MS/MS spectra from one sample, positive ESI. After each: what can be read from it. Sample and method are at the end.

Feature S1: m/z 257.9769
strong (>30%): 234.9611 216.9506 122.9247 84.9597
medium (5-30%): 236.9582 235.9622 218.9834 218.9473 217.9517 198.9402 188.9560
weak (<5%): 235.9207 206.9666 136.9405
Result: Likely inorganic or metal-containing ion. This scan alone may not settle the call. Retention 0.2 min.

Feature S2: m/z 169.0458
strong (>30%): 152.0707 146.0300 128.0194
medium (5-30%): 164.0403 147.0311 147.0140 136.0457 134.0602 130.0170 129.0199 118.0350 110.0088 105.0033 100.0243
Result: Probably not a sample metabolite as such: magnesium adduct ion, MgC5H9N2O3+. This scan alone may not settle the call. Retention 0.2 min.

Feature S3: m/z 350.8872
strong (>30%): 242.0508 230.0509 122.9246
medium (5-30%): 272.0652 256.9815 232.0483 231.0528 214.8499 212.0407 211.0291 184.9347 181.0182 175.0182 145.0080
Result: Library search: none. No formula scored well. Retention 0.2 min.

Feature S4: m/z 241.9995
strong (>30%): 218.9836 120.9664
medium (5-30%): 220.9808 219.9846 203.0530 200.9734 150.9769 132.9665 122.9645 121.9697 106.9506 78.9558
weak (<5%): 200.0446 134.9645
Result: Likely inorganic or metal-containing ion. Retention 0.2 min.

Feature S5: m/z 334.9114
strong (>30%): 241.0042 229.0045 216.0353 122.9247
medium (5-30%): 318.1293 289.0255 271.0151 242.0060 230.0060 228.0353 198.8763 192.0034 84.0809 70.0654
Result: Likely inorganic or metal-containing ion. This scan alone may not settle the call. Retention 0.2 min.

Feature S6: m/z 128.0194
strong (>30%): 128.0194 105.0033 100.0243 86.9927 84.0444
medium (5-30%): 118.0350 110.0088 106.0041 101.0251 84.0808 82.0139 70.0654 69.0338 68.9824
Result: Probably not a sample metabolite as such: magnesium adduct ion, MgC3H6NO3+. Retention 0.2 min.

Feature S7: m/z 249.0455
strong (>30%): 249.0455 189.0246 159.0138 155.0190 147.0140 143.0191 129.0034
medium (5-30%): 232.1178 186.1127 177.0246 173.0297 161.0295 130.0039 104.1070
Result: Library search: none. No formula scored well. Mass differences fit C2H4O2 to 189.0246. Retention 0.3 min.

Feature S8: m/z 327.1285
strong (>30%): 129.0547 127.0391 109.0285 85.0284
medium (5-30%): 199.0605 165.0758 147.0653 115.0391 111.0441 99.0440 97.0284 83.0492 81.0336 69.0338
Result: Ion formula C12H23O10+; adduct and structure open. Class: Fatty Acyls. Retention 0.3 min.
Peaks:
69.0338 = C4H5O+
81.0336 = C5H5O+
83.0492 = C5H7O+
85.0284 = C4H5O2+
97.0284 = C5H5O2+
99.0440 = C5H7O2+
109.0285 = C6H5O2+
111.0441 = C6H7O2+
115.0391 = C5H7O3+
127.0391 = C6H7O3+
129.0547 = C6H9O3+
147.0653 = C6H11O4+
165.0758 = C6H13O5+
199.0605 = C9H11O5+
Possible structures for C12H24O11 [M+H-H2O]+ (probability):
maltitol, OCC(O)C(O)C(OC1OC(CO)C(O)C(O)C1O)C(O)CO: 28%
alpha-Galf-(1->2)-Gal-OH, OCC(O)C(O)C(O)C(CO)OC1OC(C(O)CO)C(O)C1O: 3%
something else: 69%

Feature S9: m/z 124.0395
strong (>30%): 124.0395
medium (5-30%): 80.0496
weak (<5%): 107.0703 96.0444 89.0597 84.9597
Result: Likely nicotinic acid, O=C(O)c1cccnc1 or a close isomer (C6H5NO2, [M+H]+). Class: Pyridines and derivatives. Retention 0.3 min.
Peaks:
80.0496 = C5H6N+ (CO2 lost)
96.0444 = C5H6NO+ (CO lost)
124.0395 = C6H6NO2+ (precursor)
Possible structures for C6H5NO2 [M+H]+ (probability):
nicotinic acid, O=C(O)c1cccnc1: 50%
Isonicotinic acid, O=C(O)c1ccncc1: 22%
something else: 28%

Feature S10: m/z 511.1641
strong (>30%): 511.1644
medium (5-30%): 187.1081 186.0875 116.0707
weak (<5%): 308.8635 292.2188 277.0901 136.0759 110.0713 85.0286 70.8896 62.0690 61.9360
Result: Ion formula C18H32NaO15+; adduct and structure open. Another ion of the same compound would help confirm this. Retention 0.3 min.

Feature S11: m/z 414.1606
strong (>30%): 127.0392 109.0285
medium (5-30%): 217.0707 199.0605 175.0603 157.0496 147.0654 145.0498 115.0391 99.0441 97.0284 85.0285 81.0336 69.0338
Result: Likely formula C15H24O12 ([M+NH4]+, ion C15H28NO12+). Retention 0.4 min.
Peaks:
69.0338 = C4H5O+
81.0336 = C5H5O+
85.0285 = C4H5O2+
97.0284 = C5H5O2+
99.0441 = C5H7O2+
109.0285 = C6H5O2+
115.0391 = C5H7O3+
127.0392 = C6H7O3+
145.0498 = C6H9O4+
147.0654 = C6H11O4+
157.0496 = C7H9O4+
175.0603 = C7H11O5+
199.0605 = C9H11O5+
217.0707 = C9H13O6+

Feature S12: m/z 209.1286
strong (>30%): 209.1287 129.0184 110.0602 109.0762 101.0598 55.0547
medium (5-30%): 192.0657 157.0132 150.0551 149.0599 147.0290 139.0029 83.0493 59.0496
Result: Best ion formula, uncertain: C11H17N2O2+. Retention 0.4 min.
Peaks:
55.0547 = C4H7+
59.0496 = C3H7O+
83.0493 = C5H7O+
101.0598 = C5H9O2+
109.0762 = C6H9N2+
110.0602 = C6H8NO+ (C5H9NO lost)
149.0599 = C9H9O2+ (C2H8N2 lost)
150.0551 = C8H8NO2+ (C3H9N lost)
209.1287 = C11H17N2O2+ (precursor)

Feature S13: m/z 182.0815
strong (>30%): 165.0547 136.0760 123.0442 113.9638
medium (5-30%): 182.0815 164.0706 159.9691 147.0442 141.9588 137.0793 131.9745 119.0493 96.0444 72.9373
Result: [M+H]+ of C9H11NO3; best candidate, uncertain: Tyrosine, NC(Cc1ccc(O)cc1)C(=O)O. Retention 0.4 min.
Peaks:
96.0444 = C5H6NO+ (C4H6O2 lost)
119.0493 = C8H7O+ (CH5NO2 lost)
123.0442 = C7H7O2+ (C2H5NO lost)
136.0760 = C8H10NO+ (CH2O2 lost)
147.0442 = C9H7O2+ (H2O + NH3 lost)
164.0706 = C9H10NO2+ (H2O lost)
165.0547 = C9H9O3+ (NH3 lost)
182.0815 = C9H12NO3+ (precursor)
Possible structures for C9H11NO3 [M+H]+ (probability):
Tyrosine, NC(Cc1ccc(O)cc1)C(=O)O: 67%
something else: 33%

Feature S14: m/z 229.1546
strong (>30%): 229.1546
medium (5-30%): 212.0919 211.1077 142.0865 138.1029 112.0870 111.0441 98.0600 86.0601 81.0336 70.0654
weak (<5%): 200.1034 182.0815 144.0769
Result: Best ion formula, uncertain: C11H21N2O3+. Retention 0.4 min.
Peaks:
70.0654 = C4H8N+
81.0336 = C5H5O+
86.0601 = C4H8NO+
98.0600 = C5H8NO+
111.0441 = C6H7O2+
142.0865 = C7H12NO2+ (C4H9NO lost)
229.1546 = C11H21N2O3+ (precursor)

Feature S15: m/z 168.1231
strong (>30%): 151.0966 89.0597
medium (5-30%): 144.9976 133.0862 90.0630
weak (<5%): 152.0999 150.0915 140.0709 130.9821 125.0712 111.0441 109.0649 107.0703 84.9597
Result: Likely Triethylene glycol, OCCOCCOCCO (C6H14O4, [M+NH4]+). Retention 0.4 min.
Peaks:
89.0597 = C4H9O2+ from *CCOCCO
107.0703 = C4H11O3+ from *OCCOCCO
133.0862 = C6H13O3+ (H2O + NH3 lost)
151.0966 = C6H15O4+ (NH3 lost)
Possible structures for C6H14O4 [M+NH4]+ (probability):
Triethylene glycol, OCCOCCOCCO: 71%
something else: 29%

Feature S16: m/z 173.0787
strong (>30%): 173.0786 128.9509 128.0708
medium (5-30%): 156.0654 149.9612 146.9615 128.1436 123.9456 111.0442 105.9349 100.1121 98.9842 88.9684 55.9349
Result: Likely inorganic or metal-containing ion. This scan alone may not settle the call. Retention 0.4 min.

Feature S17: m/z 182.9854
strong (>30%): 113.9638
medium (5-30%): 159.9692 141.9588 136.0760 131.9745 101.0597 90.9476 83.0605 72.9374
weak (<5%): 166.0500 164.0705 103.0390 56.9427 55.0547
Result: Likely inorganic or metal-containing ion. Retention 0.4 min.

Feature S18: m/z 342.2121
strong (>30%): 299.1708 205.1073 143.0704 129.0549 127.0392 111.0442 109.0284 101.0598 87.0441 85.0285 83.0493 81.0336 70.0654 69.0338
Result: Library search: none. No formula scored well. Low-mass fragments fit 129.0549 C6H9O3+, 127.0392 C6H7O3+, 111.0442 C6H7O2+, 109.0284 C6H5O2+, 101.0598 C5H9O2+, 87.0441 C4H7O2+, 85.0285 C4H5O2+, 83.0493 C5H7O+, 81.0336 C5H5O+, 70.0654 C4H8N+, 69.0338 C4H5O+. Commonly read as 70.0654 (proline immonium), though other structures fit. Retention 0.4 min.

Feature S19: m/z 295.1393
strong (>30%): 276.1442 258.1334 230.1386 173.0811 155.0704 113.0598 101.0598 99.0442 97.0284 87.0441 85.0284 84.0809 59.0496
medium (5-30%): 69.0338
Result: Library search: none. No formula scored well. Low-mass fragments fit 173.0811 C8H13O4+, 113.0598 C6H9O2+, 101.0598 C5H9O2+, 99.0442 C5H7O2+, 87.0441 C4H7O2+, 85.0284 C4H5O2+, 84.0809 C5H10N+, 69.0338 C4H5O+, 59.0496 C3H7O+. Commonly read as 84.0809 (lysine or pipecolate immonium), though other structures fit. Retention 0.4 min.

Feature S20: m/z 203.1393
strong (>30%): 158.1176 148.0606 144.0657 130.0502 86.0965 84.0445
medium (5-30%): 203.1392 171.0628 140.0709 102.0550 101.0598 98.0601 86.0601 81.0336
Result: Likely formula C9H18N2O3 ([M+H]+, ion C9H19N2O3+). Class: Carboxylic acids and derivatives. Retention 0.4 min.
Peaks:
81.0336 = C5H5O+
84.0445 = C4H6NO+
86.0601 = C4H8NO+
86.0965 = C5H12N+
98.0601 = C5H8NO+
101.0598 = C5H9O2+
102.0550 = C4H8NO2+
130.0502 = C5H8NO3+ (C4H11N lost)
140.0709 = C7H10NO2+ (C2H9NO lost)
144.0657 = C6H10NO3+ (C3H9N lost)
158.1176 = C8H16NO2+ (CH3NO lost)
203.1392 = C9H19N2O3+ (precursor)

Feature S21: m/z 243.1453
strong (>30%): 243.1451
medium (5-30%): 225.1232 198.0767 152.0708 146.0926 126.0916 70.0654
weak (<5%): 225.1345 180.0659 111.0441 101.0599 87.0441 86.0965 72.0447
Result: Likely formula C10H18N4O3 ([M+H]+, ion C10H19N4O3+). This scan alone may not settle the call. Retention 0.5 min.
Peaks:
70.0654 = C4H8N+
72.0447 = C3H6NO+
86.0965 = C5H12N+
87.0441 = C4H7O2+
101.0599 = C5H9O2+
111.0441 = C6H7O2+
126.0916 = C7H12NO+
146.0926 = C5H12N3O2+ (C5H7NO lost)
152.0708 = C8H10NO2+ (C2H9N3O lost)
225.1345 = C10H17N4O2+ (H2O lost)
243.1451 = C10H19N4O3+ (precursor)

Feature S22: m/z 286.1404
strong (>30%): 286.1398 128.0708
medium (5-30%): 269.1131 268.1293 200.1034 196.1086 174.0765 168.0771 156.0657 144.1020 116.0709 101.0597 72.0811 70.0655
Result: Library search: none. Tentative formulas, best first: C12H20N3O5+ 0.90. The first would be C12H19N3O5 as [M+H]+. If C12H20N3O5+: fragments: 269.1131 C12H17N2O5+, 268.1293 C12H18N3O4+, 200.1034 C8H14N3O3+, 196.1086 C9H14N3O2+, 174.0765 C7H12NO4+, 168.0771 C7H10N3O2+, 156.0657 C7H10NO3+, 144.1020 C7H14NO2+, 128.0708 C6H10NO2+, 116.0709 C5H10NO2+, 101.0597 C5H9O2+, 72.0811 C4H10N+, 70.0655 C4H8N+. Mass differences fit NH3 to 269.1131, H2O to 268.1293. Retention 0.5 min.

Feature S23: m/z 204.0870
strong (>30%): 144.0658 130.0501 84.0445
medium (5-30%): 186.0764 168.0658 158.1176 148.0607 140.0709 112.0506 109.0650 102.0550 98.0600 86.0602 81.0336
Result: Tentatively 2-(propanoylamino)pentanedioic acid, CCC(=O)NC(CCC(=O)O)C(=O)O or a related isomer (C8H13NO5, [M+H]+). Class: Carboxylic acids and derivatives. Retention 0.5 min.
Peaks:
81.0336 = C5H5O+
84.0445 = C4H6NO+
86.0602 = C4H8NO+
98.0600 = C5H8NO+
102.0550 = C4H8NO2+
109.0650 = C7H9O+ (CH5NO4 lost)
130.0501 = C5H8NO3+ (C3H6O2 lost)
140.0709 = C7H10NO2+ (CH2O2 + H2O lost)
144.0658 = C6H10NO3+ (C2H4O2 lost)
148.0607 = C5H10NO4+ (C3H4O lost)
168.0658 = C8H10NO3+ (2 H2O lost)
186.0764 = C8H12NO4+ (H2O lost)
Possible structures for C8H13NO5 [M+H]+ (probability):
2-(propanoylamino)pentanedioic acid, CCC(=O)NC(CCC(=O)O)C(=O)O: 40%
something else: 60%

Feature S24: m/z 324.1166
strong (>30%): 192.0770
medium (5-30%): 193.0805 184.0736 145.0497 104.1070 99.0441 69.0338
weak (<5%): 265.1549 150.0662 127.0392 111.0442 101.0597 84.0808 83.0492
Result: Best ion formula, uncertain: C12H19N3NaO6+. Another ion of the same compound would help confirm this. Retention 0.5 min.
Peaks:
69.0338 = C4H5O+
83.0492 = C5H7O+
84.0808 = C5H10N+
99.0441 = C5H7O2+
101.0597 = C5H9O2+
104.1070 = C5H14NO+
127.0392 = C6H7O3+
145.0497 = C6H9O4+
150.0662 = C7H8N3O+
184.0736 = C10H11NNaO+
192.0770 = C9H10N3O2+

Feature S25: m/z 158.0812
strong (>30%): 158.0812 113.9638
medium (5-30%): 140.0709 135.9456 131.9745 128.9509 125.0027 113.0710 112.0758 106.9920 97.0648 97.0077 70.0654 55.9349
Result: Likely formula C7H11NO3 ([M+H]+, ion C7H12NO3+). Retention 0.5 min.

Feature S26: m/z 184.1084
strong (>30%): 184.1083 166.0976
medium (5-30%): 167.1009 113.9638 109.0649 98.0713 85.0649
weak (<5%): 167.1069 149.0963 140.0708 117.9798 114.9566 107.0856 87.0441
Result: Likely formula C8H13N3O2 ([M+H]+, ion C8H14N3O2+). Retention 0.5 min.
Peaks:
85.0649 = C5H9O+ (C3H5N3O lost)
87.0441 = C4H7O2+ (C4H7N3 lost)
98.0713 = C4H8N3+ (C4H6O2 lost)
109.0649 = C7H9O+ (CH5N3O lost)
140.0708 = C7H10NO2+ (CH4N2 lost)
166.0976 = C8H12N3O+ (H2O lost)
184.1083 = C8H14N3O2+ (precursor)
Possible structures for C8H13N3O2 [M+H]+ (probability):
4-[(1-methylimidazol-2-yl)amino]butanoic acid, Cn1ccnc1NCCCC(=O)O: 19%
something else: 81%

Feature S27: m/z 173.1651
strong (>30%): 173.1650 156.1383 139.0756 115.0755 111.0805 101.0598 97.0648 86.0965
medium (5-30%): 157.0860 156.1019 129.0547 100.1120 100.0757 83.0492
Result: Likely formula C9H20N2O ([M+H]+, ion C9H21N2O+). Some main peaks are unassigned, so the spectrum may be mixed. Retention 0.5 min.

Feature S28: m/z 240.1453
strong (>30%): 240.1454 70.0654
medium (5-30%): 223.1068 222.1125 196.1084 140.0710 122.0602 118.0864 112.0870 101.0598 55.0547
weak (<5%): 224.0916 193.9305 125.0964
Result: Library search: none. No formula scored well. Low-mass fragments fit 118.0864 C5H12NO2+, 112.0870 C5H10N3+. Retention 0.5 min.

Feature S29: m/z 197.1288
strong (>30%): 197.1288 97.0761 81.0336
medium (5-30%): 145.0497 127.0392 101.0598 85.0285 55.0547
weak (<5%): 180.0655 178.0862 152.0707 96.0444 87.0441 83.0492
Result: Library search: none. Tentative formulas, best first: C10H17N2O2+ 0.67. If C10H17N2O2+: fragment formulas: 152.0707 C8H10NO2+, 101.0598 C5H9O2+, 97.0761 C5H9N2+, 96.0444 C5H6NO+, 87.0441 C4H7O2+, 85.0285 C4H5O2+, 83.0492 C5H7O+, 81.0336 C5H5O+, 55.0547 C4H7+. Retention 0.5 min.

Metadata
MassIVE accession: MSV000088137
